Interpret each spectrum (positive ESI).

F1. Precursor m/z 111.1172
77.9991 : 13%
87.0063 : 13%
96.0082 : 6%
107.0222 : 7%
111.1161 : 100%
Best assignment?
Best ion formula, uncertain: C8H15+. A better scan would help confirm this. It comes off at 1.7 min.

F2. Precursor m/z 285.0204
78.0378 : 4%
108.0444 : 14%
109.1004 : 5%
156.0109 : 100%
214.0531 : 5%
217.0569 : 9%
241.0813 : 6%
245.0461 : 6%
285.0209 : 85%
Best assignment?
[M+H]+ of C10H9ClN4O2S; best candidate, uncertain: Sulfachloropyridazine, Nc1ccc(S(=O)(=O)Nc2ccc(Cl)nn2)cc1. Class: Benzene and substituted derivatives. (p = 0.56). It comes off at 2.1 min.
Annotated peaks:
- 108.0444 C6H6NO+ (loss of C4H4ClN3OS)
- 156.0109 C6H6NO2S+ (loss of C4H4ClN3)
- 285.0209 precursor
Structure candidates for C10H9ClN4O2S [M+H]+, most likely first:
- Sulfachloropyridazine, Nc1ccc(S(=O)(=O)Nc2ccc(Cl)nn2)cc1 (56%)
- Sulfaclozine, Nc1ccc(S(=O)(=O)Nc2cncc(Cl)n2)cc1 (35%)
- other (9%)

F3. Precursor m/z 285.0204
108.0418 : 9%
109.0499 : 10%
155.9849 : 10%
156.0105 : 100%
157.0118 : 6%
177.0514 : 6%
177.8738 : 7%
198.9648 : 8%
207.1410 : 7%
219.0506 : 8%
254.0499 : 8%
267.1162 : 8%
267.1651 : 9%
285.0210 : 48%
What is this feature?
Tentatively Sulfachloropyridazine, Nc1ccc(S(=O)(=O)Nc2ccc(Cl)nn2)cc1 or a related isomer (C10H9ClN4O2S, [M+H]+). Class: Benzene and substituted derivatives. (p = 0.67). It comes off at 1.9 min.
Annotated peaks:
- 109.0499 C4H5N4+ (loss of C6H5ClO2S)
- 156.0105 C6H6NO2S+ (loss of C4H4ClN3)
- 285.0210 precursor
Structure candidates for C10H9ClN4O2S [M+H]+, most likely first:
- Sulfaclozine, Nc1ccc(S(=O)(=O)Nc2cncc(Cl)n2)cc1 (30%)
- Sulfachloropyridazine, Nc1ccc(S(=O)(=O)Nc2ccc(Cl)nn2)cc1 (18%)
- other (52%)

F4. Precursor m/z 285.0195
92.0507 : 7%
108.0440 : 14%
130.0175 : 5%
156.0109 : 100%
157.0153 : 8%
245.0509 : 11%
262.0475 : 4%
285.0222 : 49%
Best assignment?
[M+H]+ of C10H9ClN4O2S; best candidate, uncertain: Sulfachloropyridazine, Nc1ccc(S(=O)(=O)Nc2ccc(Cl)nn2)cc1. Class: Benzene and substituted derivatives. (p = 0.56). It comes off at 2.2 min.
Annotated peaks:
- 108.0440 C6H6NO+ (loss of C4H4ClN3OS)
- 156.0109 C6H6NO2S+ (loss of C4H4ClN3)
- 285.0222 precursor
Structure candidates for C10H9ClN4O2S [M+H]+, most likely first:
- Sulfachloropyridazine, Nc1ccc(S(=O)(=O)Nc2ccc(Cl)nn2)cc1 (56%)
- Sulfaclozine, Nc1ccc(S(=O)(=O)Nc2cncc(Cl)n2)cc1 (37%)
- sulfachlorpyrazine, Nc1ccc(S(=O)(=O)Nc2cnc(Cl)cn2)cc1 (3%)
- other (4%)

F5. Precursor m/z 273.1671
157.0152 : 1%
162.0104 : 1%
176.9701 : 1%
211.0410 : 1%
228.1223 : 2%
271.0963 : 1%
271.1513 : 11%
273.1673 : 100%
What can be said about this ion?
Best ion formula, uncertain: C12H26NaO5+. This ion alone may not settle the call. It comes off at 2.3 min.

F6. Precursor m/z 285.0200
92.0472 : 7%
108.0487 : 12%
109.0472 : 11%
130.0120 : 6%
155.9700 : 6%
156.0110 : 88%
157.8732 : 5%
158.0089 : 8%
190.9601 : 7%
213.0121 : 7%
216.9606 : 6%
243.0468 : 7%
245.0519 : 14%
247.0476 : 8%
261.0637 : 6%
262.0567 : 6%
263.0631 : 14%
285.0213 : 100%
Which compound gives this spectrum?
Likely Sulfachloropyridazine, Nc1ccc(S(=O)(=O)Nc2ccc(Cl)nn2)cc1 or a close isomer (C10H9ClN4O2S, [M+H]+). Class: Benzene and substituted derivatives. (p = 0.83). It comes off at 2.2 min.
Annotated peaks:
- 156.0110 C6H6NO2S+ (loss of C4H4ClN3)
- 285.0213 precursor
Structure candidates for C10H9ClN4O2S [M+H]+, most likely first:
- Sulfaclozine, Nc1ccc(S(=O)(=O)Nc2cncc(Cl)n2)cc1 (30%)
- Sulfachloropyridazine, Nc1ccc(S(=O)(=O)Nc2ccc(Cl)nn2)cc1 (30%)
- other (40%)

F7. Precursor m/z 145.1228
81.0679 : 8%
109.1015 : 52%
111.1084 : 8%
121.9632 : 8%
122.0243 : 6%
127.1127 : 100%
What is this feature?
Ion C8H17O2+, likely [M+H]+ of C8H16O2; structure open. A better scan would help confirm this. (p = 0.91). It comes off at 1.9 min.
Annotated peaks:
- 109.1015 C8H13+ (loss of 2 H2O)
- 127.1127 C8H15O+ (loss of H2O)

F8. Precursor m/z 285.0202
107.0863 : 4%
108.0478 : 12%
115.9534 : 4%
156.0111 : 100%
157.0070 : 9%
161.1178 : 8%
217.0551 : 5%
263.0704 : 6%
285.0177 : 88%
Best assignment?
[M+H]+ of C10H9ClN4O2S; best candidate, uncertain: Sulfachloropyridazine, Nc1ccc(S(=O)(=O)Nc2ccc(Cl)nn2)cc1. (p = 0.61). It comes off at 2.0 min.
Annotated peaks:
- 156.0111 C6H6NO2S+ (loss of C4H4ClN3)
- 217.0551 C10H9N4S+ (loss of HClO2)
- 285.0177 precursor
Structure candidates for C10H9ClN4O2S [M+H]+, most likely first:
- Sulfachloropyridazine, Nc1ccc(S(=O)(=O)Nc2ccc(Cl)nn2)cc1 (61%)
- other (39%)

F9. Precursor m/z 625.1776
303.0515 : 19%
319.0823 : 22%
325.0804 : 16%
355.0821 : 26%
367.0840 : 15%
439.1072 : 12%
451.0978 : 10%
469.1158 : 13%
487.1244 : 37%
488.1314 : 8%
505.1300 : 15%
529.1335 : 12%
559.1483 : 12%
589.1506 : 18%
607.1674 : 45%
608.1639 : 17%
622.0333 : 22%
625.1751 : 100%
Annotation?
Composition C28H33O16+; not identified further. A better scan would help confirm this. (p = 0.97). It comes off at 1.9 min.
Annotated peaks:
- 303.0515 C15H11O7+
- 319.0823 C16H15O7+
- 355.0821 C19H15O7+
- 367.0840 C13H19O12+
- 439.1072 C16H23O14+ (loss of C12H10O2)
- 469.1158 C17H25O15+ (loss of C11H8O)
- 505.1300 C24H25O12+ (loss of C4H8O4)
- 529.1335 C26H25O12+ (loss of C2H8O4)
- 589.1506 C28H29O14+ (loss of 2 H2O)
- 607.1674 C28H31O15+ (loss of H2O)
- 625.1751 precursor

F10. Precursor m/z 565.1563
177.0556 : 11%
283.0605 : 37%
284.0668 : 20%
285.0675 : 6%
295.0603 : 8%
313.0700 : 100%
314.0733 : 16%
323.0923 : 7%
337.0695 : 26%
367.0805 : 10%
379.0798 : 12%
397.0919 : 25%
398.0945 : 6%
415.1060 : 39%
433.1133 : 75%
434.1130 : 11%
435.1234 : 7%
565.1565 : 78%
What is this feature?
Tentatively O=c1cc(-c2ccc(O)cc2)oc2c(C3OC(CO)C(O)C(O)C3OC3OC(CO)C(O)C3O)c(O)cc(O)c12 or a related isomer (C26H28O14, [M+H]+). Class: Flavonoids. (p = 0.52). It comes off at 2.3 min.
Annotated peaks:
- 177.0556 C10H9O3+
- 283.0605 C16H11O5+
- 295.0603 C17H11O5+
- 313.0700 C17H13O6+
- 323.0923 C19H15O5+
- 337.0695 C19H13O6+
- 367.0805 C20H15O7+ (loss of C6H14O7)
- 397.0919 C21H17O8+ (loss of C5H12O6)
- 415.1060 C14H23O14+ (loss of C12H6)
- 433.1133 C21H21O10+ (loss of C5H8O4)
- 435.1234 C21H23O10+ (loss of C5H6O4)
- 565.1565 precursor
Structure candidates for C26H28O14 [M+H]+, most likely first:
- Isovitexin 2''-O-arabinoside, O=c1cc(-c2ccc(O)cc2)oc2cc(O)c(C3OC(CO)C(O)C(O)C3OC3OCC(O)C(O)C3O)c(O)c12 (10%)
- O=c1cc(-c2ccc(O)cc2)oc2c(C3OC(CO)C(O)C(O)C3OC3OCC(O)C(O)C3O)c(O)cc(O)c12 (6%)
- O=c1cc(-c2ccc(O)cc2)oc2c(C3OC(CO)C(O)C(O)C3OC3OC(CO)C(O)C3O)c(O)cc(O)c12 (4%)
- other (80%)

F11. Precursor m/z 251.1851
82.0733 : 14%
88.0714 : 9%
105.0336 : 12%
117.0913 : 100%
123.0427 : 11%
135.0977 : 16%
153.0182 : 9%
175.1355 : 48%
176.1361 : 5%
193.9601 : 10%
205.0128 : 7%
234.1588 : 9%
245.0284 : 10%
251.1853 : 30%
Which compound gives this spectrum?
Best ion formula, uncertain: C12H27O5+. A better scan would help confirm this. It comes off at 2.3 min.

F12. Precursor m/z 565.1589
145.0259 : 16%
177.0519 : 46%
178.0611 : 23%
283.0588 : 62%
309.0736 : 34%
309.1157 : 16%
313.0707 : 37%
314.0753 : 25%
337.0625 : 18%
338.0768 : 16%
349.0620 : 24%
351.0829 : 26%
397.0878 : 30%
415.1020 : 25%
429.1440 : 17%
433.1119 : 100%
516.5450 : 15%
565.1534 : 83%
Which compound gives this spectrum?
Best ion formula, uncertain: C26H29O14+. (p = 0.79). It comes off at 2.1 min.
Annotated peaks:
- 283.0588 C16H11O5+
- 309.0736 C18H13O5+
- 309.1157 C12H21O9+
- 313.0707 C17H13O6+
- 337.0625 C8H17O14+
- 349.0620 C9H17O14+
- 351.0829 C20H15O6+
- 397.0878 C21H17O8+ (loss of C5H12O6)
- 415.1020 C21H19O9+ (loss of C5H10O5)
- 433.1119 C21H21O10+ (loss of C5H8O4)
- 565.1534 precursor

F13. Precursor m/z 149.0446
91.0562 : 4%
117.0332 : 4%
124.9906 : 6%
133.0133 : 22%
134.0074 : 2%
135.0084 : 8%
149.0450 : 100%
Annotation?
Best ion formula, uncertain: C5H9O5+. A better scan would help confirm this. It comes off at 2.4 min.

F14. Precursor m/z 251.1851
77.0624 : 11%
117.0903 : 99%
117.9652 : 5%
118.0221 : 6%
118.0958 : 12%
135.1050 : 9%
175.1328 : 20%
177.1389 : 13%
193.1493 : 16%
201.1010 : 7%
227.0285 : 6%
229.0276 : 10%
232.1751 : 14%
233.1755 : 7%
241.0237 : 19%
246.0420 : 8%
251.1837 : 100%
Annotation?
Best ion formula, uncertain: C12H27O5+. (p = 0.55). It comes off at 2.4 min.
Annotated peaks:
- 117.0903 C6H13O2+ (loss of C6H14O3)
- 175.1328 C9H19O3+ (loss of C3H8O2)
- 251.1837 precursor

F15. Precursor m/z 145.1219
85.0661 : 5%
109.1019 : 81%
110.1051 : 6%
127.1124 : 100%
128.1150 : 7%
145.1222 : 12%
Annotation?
Ion C8H17O2+, likely [M+H]+ of C8H16O2; structure open. (p = 0.86). It comes off at 2.0 min.
Annotated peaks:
- 109.1019 C8H13+ (loss of 2 H2O)
- 127.1124 C8H15O+ (loss of H2O)
- 145.1222 precursor
Structure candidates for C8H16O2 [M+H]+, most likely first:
- Tetrahydro-2,5-dimethyl-2H-pyranmethanol, CC1CCC(C)(CO)OC1 (13%)
- other (87%)

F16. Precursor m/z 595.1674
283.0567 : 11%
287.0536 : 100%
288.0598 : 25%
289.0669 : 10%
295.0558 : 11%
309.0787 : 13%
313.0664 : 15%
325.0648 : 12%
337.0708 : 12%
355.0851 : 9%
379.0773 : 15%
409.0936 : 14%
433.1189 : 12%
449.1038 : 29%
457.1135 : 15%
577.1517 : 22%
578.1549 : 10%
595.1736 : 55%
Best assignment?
Neutral losses: H2O to 577.1517. Formula: undetermined. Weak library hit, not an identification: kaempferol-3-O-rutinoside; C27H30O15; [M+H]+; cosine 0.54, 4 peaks. It comes off at 1.7 min.

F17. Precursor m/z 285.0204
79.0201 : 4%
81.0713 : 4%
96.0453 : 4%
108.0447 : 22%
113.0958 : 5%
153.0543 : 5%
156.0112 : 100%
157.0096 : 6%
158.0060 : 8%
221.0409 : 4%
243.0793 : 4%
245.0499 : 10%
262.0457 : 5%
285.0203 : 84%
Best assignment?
Tentatively Sulfaclozine, Nc1ccc(S(=O)(=O)Nc2cncc(Cl)n2)cc1 or a related isomer (C10H9ClN4O2S, [M+H]+). Class: Benzene and substituted derivatives. (p = 0.57). It comes off at 2.2 min.
Annotated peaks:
- 79.0201 C2H7OS+
- 96.0453 C5H6NO+ (loss of C5H4ClN3OS)
- 108.0447 C6H6NO+ (loss of C4H4ClN3OS)
- 156.0112 C6H6NO2S+ (loss of C4H4ClN3)
- 285.0203 precursor
Structure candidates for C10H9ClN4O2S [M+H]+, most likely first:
- Sulfachloropyridazine, Nc1ccc(S(=O)(=O)Nc2ccc(Cl)nn2)cc1 (30%)
- Sulfaclozine, Nc1ccc(S(=O)(=O)Nc2cncc(Cl)n2)cc1 (29%)
- other (41%)

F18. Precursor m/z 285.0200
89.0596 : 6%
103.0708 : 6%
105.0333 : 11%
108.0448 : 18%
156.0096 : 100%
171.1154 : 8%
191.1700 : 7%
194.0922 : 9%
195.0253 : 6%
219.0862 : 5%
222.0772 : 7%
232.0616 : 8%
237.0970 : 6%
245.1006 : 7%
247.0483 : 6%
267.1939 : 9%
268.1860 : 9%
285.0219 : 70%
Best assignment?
[M+H]+ of C10H9ClN4O2S; best candidate, uncertain: Sulfaclozine, Nc1ccc(S(=O)(=O)Nc2cncc(Cl)n2)cc1. Class: Benzene and substituted derivatives. (p = 0.56). It comes off at 1.8 min.
Annotated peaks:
- 105.0333 C7H5O+ (loss of C3H5ClN4OS)
- 108.0448 C6H6NO+ (loss of C4H4ClN3OS)
- 285.0219 precursor
Structure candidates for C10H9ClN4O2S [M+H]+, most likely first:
- Sulfaclozine, Nc1ccc(S(=O)(=O)Nc2cncc(Cl)n2)cc1 (56%)
- Sulfachloropyridazine, Nc1ccc(S(=O)(=O)Nc2ccc(Cl)nn2)cc1 (26%)
- other (18%)

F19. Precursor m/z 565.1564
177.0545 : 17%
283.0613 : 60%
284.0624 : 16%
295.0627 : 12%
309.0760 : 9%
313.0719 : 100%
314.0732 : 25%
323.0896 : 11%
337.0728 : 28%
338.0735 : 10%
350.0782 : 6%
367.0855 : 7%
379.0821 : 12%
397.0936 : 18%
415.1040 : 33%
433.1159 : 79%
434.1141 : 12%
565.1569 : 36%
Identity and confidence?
Tentatively O=c1cc(-c2ccc(O)cc2)oc2c(C3OC(CO)C(O)C(O)C3OC3OC(CO)C(O)C3O)c(O)cc(O)c12 or a related isomer (C26H28O14, [M+H]+). Class: Flavonoids. (p = 0.52). It comes off at 2.2 min.
Annotated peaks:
- 177.0545 C10H9O3+
- 283.0613 C16H11O5+
- 295.0627 C10H15O10+
- 309.0760 C18H13O5+
- 313.0719 C17H13O6+
- 323.0896 C19H15O5+
- 337.0728 C12H17O11+
- 367.0855 C13H19O12+ (loss of C13H10O2)
- 379.0821 C14H19O12+ (loss of C12H10O2)
- 565.1569 precursor
Structure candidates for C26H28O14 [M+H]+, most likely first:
- Isovitexin 2''-O-arabinoside, O=c1cc(-c2ccc(O)cc2)oc2cc(O)c(C3OC(CO)C(O)C(O)C3OC3OCC(O)C(O)C3O)c(O)c12 (10%)
- O=c1cc(-c2ccc(O)cc2)oc2c(C3OC(CO)C(O)C(O)C3OC3OCC(O)C(O)C3O)c(O)cc(O)c12 (6%)
- O=c1cc(-c2ccc(O)cc2)oc2c(C3OC(CO)C(O)C(O)C3OC3OC(CO)C(O)C3O)c(O)cc(O)c12 (4%)
- other (80%)

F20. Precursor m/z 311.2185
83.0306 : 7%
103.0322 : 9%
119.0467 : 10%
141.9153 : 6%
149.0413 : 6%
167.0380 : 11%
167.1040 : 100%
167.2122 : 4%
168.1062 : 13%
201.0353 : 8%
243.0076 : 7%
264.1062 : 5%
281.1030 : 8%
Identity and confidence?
Best ion formula, uncertain: C16H32NaO4+. A better scan would help confirm this. (p = 0.83). It comes off at 2.2 min.
Annotated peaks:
- 167.1040 C8H16NaO2+ (loss of C8H16O2)

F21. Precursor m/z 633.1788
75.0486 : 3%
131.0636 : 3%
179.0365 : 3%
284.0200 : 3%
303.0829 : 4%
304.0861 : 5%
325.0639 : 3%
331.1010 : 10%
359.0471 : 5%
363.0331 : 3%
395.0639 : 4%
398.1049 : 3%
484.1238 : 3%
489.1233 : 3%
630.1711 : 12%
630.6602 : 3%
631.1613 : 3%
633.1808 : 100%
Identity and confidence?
Best ion formula, uncertain: C28H34NaO15+. (p = 0.84). It comes off at 2.4 min.
Annotated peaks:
- 359.0471 C10H15O14+
- 633.1808 precursor
Structure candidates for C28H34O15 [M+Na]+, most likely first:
- Hesperidin, COc1ccc(C2CC(=O)c3c(O)cc(OC4OC(COC5OC(C)C(O)C(O)C5O)C(O)C(O)C4O)cc3O2)cc1O (7%)
- COc1cc(OC2OC(COC3OC(C)C(O)C(O)C3O)C(O)C(O)C2O)c2c(O)c3c(=O)oc(C)cc3c(OC)c2c1 (3%)
- other (90%)

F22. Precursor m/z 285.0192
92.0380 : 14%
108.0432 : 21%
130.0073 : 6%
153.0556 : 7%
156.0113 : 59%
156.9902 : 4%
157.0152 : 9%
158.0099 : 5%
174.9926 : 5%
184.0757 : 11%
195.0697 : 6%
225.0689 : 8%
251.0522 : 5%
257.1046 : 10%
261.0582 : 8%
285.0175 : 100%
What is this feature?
Tentatively Sulfaclozine, Nc1ccc(S(=O)(=O)Nc2cncc(Cl)n2)cc1 or a related isomer (C10H9ClN4O2S, [M+H]+). Class: Benzene and substituted derivatives. (p = 0.57). It comes off at 2.1 min.
Annotated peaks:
- 108.0432 C6H6NO+ (loss of C4H4ClN3OS)
- 130.0073 C3H4N3OS+ (loss of C7H6ClNO)
- 156.0113 C6H6NO2S+ (loss of C4H4ClN3)
- 156.9902 C4H2ClN4O+ (loss of C6H8OS)
- 158.0099 C5H5ClN3O+ (loss of C5H5NOS)
- 285.0175 precursor
Structure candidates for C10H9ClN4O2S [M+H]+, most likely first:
- Sulfachloropyridazine, Nc1ccc(S(=O)(=O)Nc2ccc(Cl)nn2)cc1 (30%)
- Sulfaclozine, Nc1ccc(S(=O)(=O)Nc2cncc(Cl)n2)cc1 (30%)
- other (40%)

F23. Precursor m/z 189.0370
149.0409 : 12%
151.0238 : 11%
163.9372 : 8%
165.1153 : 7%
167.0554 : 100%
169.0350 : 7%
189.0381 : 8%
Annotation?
Likely siloxane background ion. (p = 0.95). It comes off at 2.3 min.

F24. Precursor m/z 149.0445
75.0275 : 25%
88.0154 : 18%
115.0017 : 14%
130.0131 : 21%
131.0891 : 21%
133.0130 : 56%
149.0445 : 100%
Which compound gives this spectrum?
Best ion formula, uncertain: C5H9O5+. A better scan would help confirm this. (p = 0.83). It comes off at 2.4 min.
Annotated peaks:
- 115.0017 C4H3O4+ (loss of CH6O)
- 133.0130 C4H5O5+ (loss of CH4)
- 149.0445 precursor
Structure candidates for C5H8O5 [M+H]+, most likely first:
- Ribono-1,4-lactone, O=C1OC(CO)C(O)C1O (13%)
- other (87%)

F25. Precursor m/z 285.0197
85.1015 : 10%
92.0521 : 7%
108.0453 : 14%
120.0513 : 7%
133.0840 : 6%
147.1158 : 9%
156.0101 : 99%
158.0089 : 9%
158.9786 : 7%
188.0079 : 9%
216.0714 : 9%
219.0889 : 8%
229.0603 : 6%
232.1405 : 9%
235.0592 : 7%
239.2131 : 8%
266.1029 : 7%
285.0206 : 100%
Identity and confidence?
[M+H]+ of C10H9ClN4O2S; best candidate, uncertain: Sulfachloropyridazine, Nc1ccc(S(=O)(=O)Nc2ccc(Cl)nn2)cc1. Class: Benzene and substituted derivatives. (p = 0.56). It comes off at 1.8 min.
Annotated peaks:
- 108.0453 C6H6NO+ (loss of C4H4ClN3OS)
- 156.0101 C6H6NO2S+ (loss of C4H4ClN3)
- 158.9786 C5H4ClN2S+ (loss of C5H6N2O2)
- 285.0206 precursor
Structure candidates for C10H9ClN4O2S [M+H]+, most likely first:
- Sulfachloropyridazine, Nc1ccc(S(=O)(=O)Nc2ccc(Cl)nn2)cc1 (56%)
- Sulfaclozine, Nc1ccc(S(=O)(=O)Nc2cncc(Cl)n2)cc1 (35%)
- other (9%)

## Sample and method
Species: Citrus sinensis
MS platform: maXis 4G
This injection: material: leaf; extract: ethanol (100%)
Study: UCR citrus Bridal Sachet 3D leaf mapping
